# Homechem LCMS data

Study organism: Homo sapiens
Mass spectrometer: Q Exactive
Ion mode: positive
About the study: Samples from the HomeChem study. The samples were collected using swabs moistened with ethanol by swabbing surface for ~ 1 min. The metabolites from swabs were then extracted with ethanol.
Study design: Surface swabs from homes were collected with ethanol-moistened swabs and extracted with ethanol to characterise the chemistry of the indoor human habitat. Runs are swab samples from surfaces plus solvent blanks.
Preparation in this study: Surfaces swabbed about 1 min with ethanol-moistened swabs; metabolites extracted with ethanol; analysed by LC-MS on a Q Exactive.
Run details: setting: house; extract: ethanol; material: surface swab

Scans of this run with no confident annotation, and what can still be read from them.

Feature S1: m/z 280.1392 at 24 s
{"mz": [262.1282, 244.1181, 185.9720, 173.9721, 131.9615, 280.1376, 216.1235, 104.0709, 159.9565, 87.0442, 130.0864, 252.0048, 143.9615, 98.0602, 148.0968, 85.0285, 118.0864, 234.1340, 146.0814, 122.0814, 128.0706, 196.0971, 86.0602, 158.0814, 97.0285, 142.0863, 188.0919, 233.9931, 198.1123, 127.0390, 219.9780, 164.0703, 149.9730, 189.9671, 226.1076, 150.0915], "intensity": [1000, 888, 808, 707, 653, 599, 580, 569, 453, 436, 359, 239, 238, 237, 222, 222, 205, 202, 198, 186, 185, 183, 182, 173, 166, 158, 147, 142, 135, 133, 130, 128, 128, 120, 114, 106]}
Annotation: Losses from the precursor: H2O to 262.1282, 2 H2O to 244.1181, CH2O2 + H2O to 216.1235, C5H8O4 to 148.0968. Low-mass fragments fit 158.0814 C7H12NO3+, 148.0968 C6H14NO3+, 146.0814 C6H12NO3+, 142.0863 C7H12NO2+, 130.0864 C6H12NO2+, 128.0706 C6H10NO2+, 122.0814 C4H12NO3+, 118.0864 C5H12NO2+, 104.0709 C4H10NO2+, 98.0602 C5H8NO+, 87.0442 C4H7O2+, 86.0602 C4H8NO+, 85.0285 C4H5O2+. No confident formula. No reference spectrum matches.

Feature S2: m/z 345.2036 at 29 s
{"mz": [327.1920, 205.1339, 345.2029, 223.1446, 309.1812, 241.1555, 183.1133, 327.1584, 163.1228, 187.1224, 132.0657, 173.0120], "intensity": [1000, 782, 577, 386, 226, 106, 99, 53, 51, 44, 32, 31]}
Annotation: Losses from the precursor: H2O to 327.1920, 2 H2O to 309.1812. Low-mass fragments fit 163.1228 C10H15N2+. Ranked ion formulas (unconfirmed): C16H29N2O6+, score 0.25; C17H25N6O2+, score 0.20. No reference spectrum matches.

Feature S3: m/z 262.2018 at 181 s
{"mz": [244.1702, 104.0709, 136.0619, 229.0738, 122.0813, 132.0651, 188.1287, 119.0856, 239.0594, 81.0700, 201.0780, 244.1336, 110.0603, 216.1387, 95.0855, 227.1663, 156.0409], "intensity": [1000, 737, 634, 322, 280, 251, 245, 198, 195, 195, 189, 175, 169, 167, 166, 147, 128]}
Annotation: The ion is C13H28NO4+. This scan alone may not settle the call.
